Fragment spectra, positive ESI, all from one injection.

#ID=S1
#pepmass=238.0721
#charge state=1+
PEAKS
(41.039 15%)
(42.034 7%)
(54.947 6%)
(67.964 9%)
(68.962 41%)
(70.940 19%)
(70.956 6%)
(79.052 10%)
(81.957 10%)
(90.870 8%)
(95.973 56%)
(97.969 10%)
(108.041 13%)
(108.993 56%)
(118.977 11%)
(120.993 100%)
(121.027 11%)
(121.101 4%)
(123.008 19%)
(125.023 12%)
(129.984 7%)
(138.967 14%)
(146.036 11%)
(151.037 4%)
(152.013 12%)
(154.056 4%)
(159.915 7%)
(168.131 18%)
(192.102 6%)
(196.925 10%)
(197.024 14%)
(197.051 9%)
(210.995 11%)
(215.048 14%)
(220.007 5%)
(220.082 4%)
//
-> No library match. Formula: undetermined. Small ions: 42.034 C2H4N+, 41.039 C3H5+.

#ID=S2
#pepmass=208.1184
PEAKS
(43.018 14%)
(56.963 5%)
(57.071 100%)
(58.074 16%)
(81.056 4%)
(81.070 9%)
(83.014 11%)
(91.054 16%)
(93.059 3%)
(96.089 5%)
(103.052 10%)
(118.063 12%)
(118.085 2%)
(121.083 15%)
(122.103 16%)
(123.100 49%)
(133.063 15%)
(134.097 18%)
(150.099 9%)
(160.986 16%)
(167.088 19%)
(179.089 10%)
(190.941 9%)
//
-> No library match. Formula: undetermined. Small ions: 43.018 C2H3O+.

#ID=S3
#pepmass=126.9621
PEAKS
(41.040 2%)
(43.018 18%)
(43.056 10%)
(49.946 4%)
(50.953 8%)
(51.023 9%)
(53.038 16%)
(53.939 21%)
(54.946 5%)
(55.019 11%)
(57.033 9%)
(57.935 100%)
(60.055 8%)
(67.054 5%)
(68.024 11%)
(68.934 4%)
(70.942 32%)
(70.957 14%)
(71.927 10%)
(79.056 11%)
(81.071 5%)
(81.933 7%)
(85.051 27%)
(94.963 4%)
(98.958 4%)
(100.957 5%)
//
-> Likely inorganic or metal-containing ion. A better scan would help confirm this. Estimated probability 0.78.

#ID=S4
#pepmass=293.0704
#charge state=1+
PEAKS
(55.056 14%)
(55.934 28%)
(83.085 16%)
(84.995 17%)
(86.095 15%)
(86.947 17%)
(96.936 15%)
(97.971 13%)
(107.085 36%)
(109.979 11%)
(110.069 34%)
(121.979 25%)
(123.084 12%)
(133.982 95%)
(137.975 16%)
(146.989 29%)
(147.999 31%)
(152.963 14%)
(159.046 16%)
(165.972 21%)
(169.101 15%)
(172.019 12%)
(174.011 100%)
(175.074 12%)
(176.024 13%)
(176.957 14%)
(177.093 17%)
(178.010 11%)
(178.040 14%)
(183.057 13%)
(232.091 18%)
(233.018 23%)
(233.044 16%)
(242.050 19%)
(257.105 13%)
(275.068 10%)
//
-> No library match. Formula: undetermined. Small ions: 83.085 C6H11+.

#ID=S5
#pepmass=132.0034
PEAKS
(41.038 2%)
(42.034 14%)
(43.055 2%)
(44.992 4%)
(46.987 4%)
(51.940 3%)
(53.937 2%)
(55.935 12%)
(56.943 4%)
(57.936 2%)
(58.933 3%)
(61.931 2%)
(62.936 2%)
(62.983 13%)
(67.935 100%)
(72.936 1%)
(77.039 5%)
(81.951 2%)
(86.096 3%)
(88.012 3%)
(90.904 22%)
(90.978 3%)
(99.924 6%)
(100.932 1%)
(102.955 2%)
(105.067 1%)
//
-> Likely inorganic or metal-containing ion. Estimated probability 0.80.

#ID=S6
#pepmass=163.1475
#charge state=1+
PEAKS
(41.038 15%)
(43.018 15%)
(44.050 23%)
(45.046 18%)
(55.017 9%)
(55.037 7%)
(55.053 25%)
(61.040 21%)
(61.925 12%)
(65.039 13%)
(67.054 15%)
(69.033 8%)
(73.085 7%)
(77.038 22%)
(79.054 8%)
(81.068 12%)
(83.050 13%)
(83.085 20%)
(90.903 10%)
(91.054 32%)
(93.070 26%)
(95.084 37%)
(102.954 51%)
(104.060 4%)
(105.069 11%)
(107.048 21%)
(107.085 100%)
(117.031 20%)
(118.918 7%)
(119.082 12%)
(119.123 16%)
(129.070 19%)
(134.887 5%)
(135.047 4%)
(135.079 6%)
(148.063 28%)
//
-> Composition C12H19+; not identified further.

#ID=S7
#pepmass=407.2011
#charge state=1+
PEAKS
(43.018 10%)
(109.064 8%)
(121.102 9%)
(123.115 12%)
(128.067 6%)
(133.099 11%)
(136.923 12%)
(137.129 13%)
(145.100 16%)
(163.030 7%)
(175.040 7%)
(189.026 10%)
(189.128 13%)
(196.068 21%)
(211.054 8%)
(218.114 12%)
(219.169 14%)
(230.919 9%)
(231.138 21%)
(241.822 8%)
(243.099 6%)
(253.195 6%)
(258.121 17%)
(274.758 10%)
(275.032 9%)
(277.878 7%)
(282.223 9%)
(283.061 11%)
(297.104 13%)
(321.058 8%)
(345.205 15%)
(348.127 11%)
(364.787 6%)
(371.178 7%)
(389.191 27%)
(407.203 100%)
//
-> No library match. Formula: undetermined. Losses from the precursor: H2O to 389.191. Small ions: 121.102 C9H13+, 43.018 C2H3O+.

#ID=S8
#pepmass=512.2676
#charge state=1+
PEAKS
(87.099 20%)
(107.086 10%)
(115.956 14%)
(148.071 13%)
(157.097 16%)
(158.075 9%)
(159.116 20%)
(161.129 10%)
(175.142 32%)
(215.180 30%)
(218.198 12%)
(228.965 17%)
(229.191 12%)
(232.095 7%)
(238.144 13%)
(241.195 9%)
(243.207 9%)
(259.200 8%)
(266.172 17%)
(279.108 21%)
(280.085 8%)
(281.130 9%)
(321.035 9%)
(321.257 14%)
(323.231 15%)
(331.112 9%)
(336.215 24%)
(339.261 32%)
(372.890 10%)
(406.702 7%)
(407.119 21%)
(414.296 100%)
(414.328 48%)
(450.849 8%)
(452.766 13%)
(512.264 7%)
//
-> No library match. Formula: undetermined. Small ions: 159.116 C12H15+, 157.097 C7H13N2O2+, 107.086 C8H11+.

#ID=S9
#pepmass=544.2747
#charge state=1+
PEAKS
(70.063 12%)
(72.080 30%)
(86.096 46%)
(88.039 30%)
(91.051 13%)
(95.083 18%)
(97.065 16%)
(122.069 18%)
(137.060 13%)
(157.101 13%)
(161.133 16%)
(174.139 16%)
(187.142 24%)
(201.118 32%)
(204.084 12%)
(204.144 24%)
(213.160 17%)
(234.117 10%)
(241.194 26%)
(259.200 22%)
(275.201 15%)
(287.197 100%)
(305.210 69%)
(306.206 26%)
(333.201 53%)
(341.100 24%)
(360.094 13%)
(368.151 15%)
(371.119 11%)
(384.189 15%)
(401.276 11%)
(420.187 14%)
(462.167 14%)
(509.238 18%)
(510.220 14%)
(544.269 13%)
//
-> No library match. Formula: undetermined. Losses from the precursor: H2O + NH3 to 509.238. Small ions: 157.101 C12H13+, 97.065 C6H9O+, 88.039 C3H6NO2+, 86.096 C5H12N+, 72.080 C4H10N+. Possible markers: 86.096 (leucine or isoleucine immonium).

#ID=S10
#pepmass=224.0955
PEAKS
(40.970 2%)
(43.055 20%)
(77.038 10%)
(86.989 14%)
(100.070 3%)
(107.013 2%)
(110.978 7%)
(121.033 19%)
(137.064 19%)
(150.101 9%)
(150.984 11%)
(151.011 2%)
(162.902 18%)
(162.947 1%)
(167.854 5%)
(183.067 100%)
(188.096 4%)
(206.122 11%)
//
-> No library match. Formula: undetermined. Small ions: 77.038 C6H5+, 43.055 C3H7+.

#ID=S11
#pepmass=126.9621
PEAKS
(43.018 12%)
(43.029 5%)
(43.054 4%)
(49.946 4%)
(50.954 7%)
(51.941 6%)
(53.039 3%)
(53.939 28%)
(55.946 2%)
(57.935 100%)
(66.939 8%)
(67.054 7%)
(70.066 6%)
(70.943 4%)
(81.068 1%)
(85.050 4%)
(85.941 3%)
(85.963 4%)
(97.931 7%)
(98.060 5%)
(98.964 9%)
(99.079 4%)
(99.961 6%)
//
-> Likely inorganic or metal-containing ion. Estimated probability 0.80.

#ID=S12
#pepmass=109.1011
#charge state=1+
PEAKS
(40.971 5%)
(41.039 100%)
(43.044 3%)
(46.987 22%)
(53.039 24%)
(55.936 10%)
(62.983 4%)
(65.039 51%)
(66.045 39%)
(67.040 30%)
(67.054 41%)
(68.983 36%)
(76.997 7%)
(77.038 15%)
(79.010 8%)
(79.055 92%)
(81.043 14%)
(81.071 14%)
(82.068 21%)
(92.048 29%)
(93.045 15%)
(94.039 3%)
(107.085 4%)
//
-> Best ion formula, uncertain: C8H13+. The call may need more than this one scan. Estimated probability 0.80.
Annotated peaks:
- 79.055: C6H7+
- 67.054: C5H7+
- 65.039: C5H5+
- 53.039: C4H5+
- 41.039: C3H5+

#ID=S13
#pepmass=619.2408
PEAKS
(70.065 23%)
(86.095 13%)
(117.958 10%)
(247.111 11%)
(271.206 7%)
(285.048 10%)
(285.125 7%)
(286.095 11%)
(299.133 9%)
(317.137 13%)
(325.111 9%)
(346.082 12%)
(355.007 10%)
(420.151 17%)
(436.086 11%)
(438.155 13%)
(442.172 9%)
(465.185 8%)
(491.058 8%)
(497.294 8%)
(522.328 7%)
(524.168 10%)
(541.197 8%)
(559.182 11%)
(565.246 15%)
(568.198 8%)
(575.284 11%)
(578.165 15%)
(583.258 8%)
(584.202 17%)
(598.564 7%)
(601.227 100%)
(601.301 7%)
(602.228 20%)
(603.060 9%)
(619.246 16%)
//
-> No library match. Candidate ion formulas, none certain: C30H37F2N4O6S+ 0.60; C35H36N2NaO7+ 0.38. If right, neutral C30H36F2N4O6S, [M+H]+. If C30H37F2N4O6S+: fragment formulas: 601.227 C30H35F2N4O5S+, 584.202 C30H32F2N3O5S+, 559.182 C27H29F2N4O5S+, 541.197 C29H31F2N2O4S+, 442.172 C27H22F2N3O+, 117.958 C2NO3S+, 70.065 C4H8N+. Losses from the precursor: H2O + NH3 to 584.202.

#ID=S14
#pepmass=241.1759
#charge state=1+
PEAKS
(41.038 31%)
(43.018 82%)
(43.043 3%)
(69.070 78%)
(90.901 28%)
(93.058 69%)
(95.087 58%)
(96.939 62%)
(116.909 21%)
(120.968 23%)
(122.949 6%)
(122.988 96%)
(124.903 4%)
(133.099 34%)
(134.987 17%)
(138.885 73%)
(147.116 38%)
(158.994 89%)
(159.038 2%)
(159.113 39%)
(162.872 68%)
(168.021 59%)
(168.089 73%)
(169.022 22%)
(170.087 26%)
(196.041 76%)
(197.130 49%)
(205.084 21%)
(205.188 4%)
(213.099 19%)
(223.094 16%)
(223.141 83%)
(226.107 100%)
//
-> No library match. Formula: undetermined. Small ions: 41.038 C3H5+.

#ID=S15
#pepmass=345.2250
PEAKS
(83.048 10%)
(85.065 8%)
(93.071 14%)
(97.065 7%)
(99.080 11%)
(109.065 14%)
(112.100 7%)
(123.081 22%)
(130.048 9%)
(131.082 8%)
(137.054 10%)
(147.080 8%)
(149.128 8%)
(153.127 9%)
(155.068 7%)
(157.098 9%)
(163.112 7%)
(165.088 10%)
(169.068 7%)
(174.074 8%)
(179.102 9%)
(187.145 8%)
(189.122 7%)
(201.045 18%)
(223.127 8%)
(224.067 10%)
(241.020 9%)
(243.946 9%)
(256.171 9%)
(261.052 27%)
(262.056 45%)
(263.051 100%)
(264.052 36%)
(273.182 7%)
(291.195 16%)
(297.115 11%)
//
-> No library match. Formula: undetermined. Losses from the precursor: 3 H2O to 291.195. Small ions: 163.112 C11H15O+, 153.127 C10H17O+, 149.128 C6H17N2O2+, 123.081 C8H11O+, 109.065 C7H9O+, 85.065 C5H9O+.

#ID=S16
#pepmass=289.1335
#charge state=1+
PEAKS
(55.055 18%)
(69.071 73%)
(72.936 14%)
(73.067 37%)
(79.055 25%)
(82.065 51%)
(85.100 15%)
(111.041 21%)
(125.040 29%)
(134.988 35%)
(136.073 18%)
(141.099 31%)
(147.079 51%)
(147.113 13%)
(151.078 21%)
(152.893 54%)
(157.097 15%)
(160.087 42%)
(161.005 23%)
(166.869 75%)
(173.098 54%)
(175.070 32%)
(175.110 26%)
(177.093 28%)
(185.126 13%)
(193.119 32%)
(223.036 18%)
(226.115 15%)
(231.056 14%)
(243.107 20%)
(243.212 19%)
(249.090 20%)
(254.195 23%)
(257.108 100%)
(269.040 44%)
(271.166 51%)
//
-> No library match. Formula: undetermined. Losses from the precursor: CH4O to 257.108. Small ions: 82.065 C5H8N+, 79.055 C6H7+, 69.071 C5H9+.

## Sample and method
Organism: Homo sapiens
MS platform: 6545 Q-TOF LC/MS
Study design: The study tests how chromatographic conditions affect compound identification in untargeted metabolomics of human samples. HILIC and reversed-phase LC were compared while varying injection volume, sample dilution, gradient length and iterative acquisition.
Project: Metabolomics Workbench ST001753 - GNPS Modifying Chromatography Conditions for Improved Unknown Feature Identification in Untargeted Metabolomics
Tags: GNPS
MassIVE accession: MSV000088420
